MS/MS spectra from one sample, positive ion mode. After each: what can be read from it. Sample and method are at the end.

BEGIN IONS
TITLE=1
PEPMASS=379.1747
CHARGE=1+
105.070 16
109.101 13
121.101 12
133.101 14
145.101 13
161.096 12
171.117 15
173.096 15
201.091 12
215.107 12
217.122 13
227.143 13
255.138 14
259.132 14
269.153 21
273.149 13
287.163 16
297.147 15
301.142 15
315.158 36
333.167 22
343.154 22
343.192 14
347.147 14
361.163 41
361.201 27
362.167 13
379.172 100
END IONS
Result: Low-mass fragments fit 171.117 C13H15+, 145.101 C11H13+, 133.101 C10H13+, 121.101 C9H13+, 109.101 C8H13+, 105.070 C8H9+. It comes off at 6.9 min.

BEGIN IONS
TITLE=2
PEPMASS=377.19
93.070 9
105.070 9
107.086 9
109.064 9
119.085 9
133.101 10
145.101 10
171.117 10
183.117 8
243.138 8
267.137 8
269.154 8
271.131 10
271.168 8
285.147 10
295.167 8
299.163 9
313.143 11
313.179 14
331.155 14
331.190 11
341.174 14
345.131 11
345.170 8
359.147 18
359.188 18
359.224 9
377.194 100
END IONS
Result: Low-mass fragments fit 171.117 C13H15+, 145.101 C11H13+, 133.101 C10H13+, 119.085 C9H11+, 107.086 C8H11+, 105.070 C8H9+, 93.070 C7H9+. It comes off at 6.9 min.

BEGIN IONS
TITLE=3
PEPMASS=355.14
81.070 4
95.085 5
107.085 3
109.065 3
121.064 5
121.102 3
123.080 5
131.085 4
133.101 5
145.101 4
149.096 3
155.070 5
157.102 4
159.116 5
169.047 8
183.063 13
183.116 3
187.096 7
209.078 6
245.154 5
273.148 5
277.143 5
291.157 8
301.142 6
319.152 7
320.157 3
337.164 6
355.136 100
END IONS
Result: Low-mass fragments fit 159.116 C12H15+, 157.102 C12H13+, 155.070 C8H11O3+, 145.101 C11H13+, 133.101 C10H13+, 123.080 C8H11O+, 121.102 C9H13+, 109.065 C7H9O+, 107.085 C8H11+, 95.085 C7H11+, 81.070 C6H9+. It comes off at 7.0 min.

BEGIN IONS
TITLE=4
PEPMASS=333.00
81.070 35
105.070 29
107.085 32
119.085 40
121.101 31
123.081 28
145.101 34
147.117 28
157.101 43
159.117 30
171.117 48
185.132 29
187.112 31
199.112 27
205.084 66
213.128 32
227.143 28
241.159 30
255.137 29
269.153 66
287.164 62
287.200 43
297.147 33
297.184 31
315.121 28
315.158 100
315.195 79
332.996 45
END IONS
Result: Low-mass fragments fit 123.081 C8H11O+, 121.101 C9H13+, 119.085 C9H11+, 107.085 C8H11+, 105.070 C8H9+, 81.070 C6H9+. It comes off at 7.0 min.

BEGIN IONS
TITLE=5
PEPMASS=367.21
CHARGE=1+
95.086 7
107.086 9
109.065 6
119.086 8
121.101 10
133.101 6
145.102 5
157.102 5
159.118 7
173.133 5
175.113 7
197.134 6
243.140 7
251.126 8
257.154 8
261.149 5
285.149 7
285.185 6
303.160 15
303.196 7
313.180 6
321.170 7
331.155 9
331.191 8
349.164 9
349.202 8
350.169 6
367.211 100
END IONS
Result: Low-mass fragments fit 173.133 C13H17+, 159.118 C12H15+, 157.102 C12H13+, 145.102 C11H13+, 133.101 C10H13+, 121.101 C9H13+, 119.086 C9H11+, 109.065 C7H9O+, 107.086 C8H11+, 95.086 C7H11+. It comes off at 7.0 min.

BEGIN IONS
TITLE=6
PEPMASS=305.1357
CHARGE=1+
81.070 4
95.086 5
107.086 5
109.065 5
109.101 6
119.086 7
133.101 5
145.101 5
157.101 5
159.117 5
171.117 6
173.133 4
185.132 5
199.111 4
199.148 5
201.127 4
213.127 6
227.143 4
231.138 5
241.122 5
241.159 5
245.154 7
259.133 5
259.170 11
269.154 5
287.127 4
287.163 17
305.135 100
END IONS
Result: Low-mass fragments fit 173.133 C13H17+, 159.117 C12H15+, 145.101 C11H13+, 133.101 C10H13+, 119.086 C9H11+, 109.101 C8H13+, 109.065 C7H9O+, 107.086 C8H11+, 95.086 C7H11+, 81.070 C6H9+. It comes off at 7.0 min.

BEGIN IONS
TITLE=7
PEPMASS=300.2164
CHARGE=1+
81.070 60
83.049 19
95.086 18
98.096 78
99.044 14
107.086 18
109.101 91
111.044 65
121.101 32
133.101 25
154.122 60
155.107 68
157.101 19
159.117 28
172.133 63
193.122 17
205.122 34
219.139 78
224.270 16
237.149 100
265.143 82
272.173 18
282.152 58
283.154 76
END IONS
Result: Low-mass fragments fit 155.107 C9H15O2+, 121.101 C9H13+, 111.044 C6H7O2+, 109.101 C8H13+, 107.086 C8H11+, 98.096 C6H12N+, 95.086 C7H11+, 83.049 C5H7O+, 81.070 C6H9+. It comes off at 7.0 min.

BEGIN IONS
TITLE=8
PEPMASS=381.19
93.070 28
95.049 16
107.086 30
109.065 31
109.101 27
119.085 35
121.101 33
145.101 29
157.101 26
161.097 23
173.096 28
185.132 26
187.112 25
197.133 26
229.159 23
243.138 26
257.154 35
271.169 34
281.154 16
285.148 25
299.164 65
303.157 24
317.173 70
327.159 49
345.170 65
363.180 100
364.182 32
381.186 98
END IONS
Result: Low-mass fragments fit 157.101 C12H13+, 145.101 C11H13+, 121.101 C9H13+, 119.085 C9H11+, 109.101 C8H13+, 109.065 C7H9O+, 107.086 C8H11+, 95.049 C6H7O+, 93.070 C7H9+. It comes off at 7.1 min.

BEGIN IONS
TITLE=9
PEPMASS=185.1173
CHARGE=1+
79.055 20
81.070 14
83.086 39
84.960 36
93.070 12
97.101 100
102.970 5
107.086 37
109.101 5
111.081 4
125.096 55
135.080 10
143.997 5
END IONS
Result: Low-mass fragments fit 125.096 C8H13O+, 107.086 C8H11+, 97.101 C7H13+, 93.070 C7H9+, 83.086 C6H11+, 81.070 C6H9+, 79.055 C6H7+. It comes off at 7.2 min.

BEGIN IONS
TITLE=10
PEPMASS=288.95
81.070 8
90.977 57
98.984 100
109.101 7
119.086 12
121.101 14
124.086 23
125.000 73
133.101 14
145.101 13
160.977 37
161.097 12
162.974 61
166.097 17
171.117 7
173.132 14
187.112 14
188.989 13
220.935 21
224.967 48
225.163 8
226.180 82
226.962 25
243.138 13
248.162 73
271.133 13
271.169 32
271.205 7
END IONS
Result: Low-mass fragments fit 81.070 C6H9+. It comes off at 7.5 min.

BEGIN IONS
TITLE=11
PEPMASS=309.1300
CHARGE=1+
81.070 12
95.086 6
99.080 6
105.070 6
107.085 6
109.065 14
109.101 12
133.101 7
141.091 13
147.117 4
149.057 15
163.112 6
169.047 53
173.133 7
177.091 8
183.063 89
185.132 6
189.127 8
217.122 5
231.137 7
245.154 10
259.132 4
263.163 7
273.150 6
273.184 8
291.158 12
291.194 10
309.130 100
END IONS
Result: Low-mass fragments fit 163.112 C11H15O+, 141.091 C8H13O2+, 133.101 C10H13+, 109.101 C8H13+, 109.065 C7H9O+, 107.085 C8H11+, 105.070 C8H9+, 99.080 C6H11O+, 95.086 C7H11+, 81.070 C6H9+. It comes off at 7.5 min.

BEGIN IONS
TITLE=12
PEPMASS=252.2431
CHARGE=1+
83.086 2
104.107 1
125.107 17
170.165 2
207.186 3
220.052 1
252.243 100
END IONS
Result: Low-mass fragments fit 170.165 C9H20N3+, 125.107 C7H13N2+, 83.086 C6H11+. It comes off at 7.5 min.

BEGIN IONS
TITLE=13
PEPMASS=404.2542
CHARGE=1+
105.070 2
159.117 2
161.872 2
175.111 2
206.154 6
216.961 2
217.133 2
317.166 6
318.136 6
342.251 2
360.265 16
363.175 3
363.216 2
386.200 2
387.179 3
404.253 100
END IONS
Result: Low-mass fragments fit 159.117 C12H15+, 105.070 C8H9+. It comes off at 7.5 min.

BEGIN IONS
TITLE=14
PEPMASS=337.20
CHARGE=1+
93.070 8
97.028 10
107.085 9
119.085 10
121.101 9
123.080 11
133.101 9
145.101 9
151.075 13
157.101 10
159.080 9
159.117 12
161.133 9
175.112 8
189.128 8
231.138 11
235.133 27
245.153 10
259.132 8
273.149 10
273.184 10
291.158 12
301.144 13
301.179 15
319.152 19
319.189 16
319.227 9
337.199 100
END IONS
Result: Low-mass fragments fit 161.133 C12H17+, 159.117 C12H15+, 157.101 C12H13+, 145.101 C11H13+, 133.101 C10H13+, 123.080 C8H11O+, 121.101 C9H13+, 119.085 C9H11+, 107.085 C8H11+, 97.028 C5H5O2+, 93.070 C7H9+. It comes off at 7.5 min.

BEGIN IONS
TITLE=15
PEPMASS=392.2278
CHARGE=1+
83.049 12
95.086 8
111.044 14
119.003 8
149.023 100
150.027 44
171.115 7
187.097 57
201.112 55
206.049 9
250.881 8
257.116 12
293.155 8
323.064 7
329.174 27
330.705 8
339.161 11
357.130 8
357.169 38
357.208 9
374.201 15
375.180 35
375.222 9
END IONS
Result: Low-mass fragments fit 111.044 C6H7O2+, 95.086 C7H11+, 83.049 C5H7O+. It comes off at 7.6 min.

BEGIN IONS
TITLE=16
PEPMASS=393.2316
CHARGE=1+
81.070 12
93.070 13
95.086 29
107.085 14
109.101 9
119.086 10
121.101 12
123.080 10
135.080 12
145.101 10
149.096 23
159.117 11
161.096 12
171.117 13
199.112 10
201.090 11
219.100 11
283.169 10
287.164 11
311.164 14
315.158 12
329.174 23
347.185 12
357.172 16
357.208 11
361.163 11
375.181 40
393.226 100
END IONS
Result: Low-mass fragments fit 171.117 C13H15+, 159.117 C12H15+, 145.101 C11H13+, 135.080 C9H11O+, 121.101 C9H13+, 119.086 C9H11+, 109.101 C8H13+, 107.085 C8H11+, 95.086 C7H11+, 93.070 C7H9+, 81.070 C6H9+. It comes off at 7.6 min.

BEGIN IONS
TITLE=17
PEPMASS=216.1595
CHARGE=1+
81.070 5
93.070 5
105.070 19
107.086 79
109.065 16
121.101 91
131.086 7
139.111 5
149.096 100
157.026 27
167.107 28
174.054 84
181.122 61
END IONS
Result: No annotation. It comes off at 7.6 min.

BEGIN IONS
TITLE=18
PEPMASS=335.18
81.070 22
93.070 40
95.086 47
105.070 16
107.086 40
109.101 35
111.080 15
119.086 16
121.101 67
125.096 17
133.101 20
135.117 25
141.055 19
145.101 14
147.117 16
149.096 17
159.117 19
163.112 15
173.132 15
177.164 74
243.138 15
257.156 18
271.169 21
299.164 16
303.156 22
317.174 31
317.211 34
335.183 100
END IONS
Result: Low-mass fragments fit 173.132 C13H17+, 163.112 C11H15O+, 159.117 C12H15+, 149.096 C10H13O+, 147.117 C11H15+, 145.101 C11H13+, 141.055 C7H9O3+, 135.117 C10H15+, 133.101 C10H13+, 125.096 C8H13O+, 121.101 C9H13+, 119.086 C9H11+, 111.080 C7H11O+, 109.101 C8H13+, 107.086 C8H11+, 105.070 C8H9+, 95.086 C7H11+, 93.070 C7H9+, 81.070 C6H9+. It comes off at 7.6 min.

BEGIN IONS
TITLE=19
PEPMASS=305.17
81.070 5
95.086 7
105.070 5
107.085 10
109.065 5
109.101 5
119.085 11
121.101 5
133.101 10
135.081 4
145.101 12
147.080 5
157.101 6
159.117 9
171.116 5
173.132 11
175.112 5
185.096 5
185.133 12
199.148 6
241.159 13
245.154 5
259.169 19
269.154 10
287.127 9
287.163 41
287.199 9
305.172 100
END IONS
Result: Probably not a sample metabolite as such: calcium adduct ion, CaC13H31NO2S+. Confidence 0.53. It comes off at 7.7 min.

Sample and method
Source given for the study: environmental samples
Mass spectrometer: Q Exactive
Sample: extract: PPL solid phase extraction; setting: coral reef; material: coral reef seawater dissolved organic matter
Study: Coral Reef DOM - HRAMP
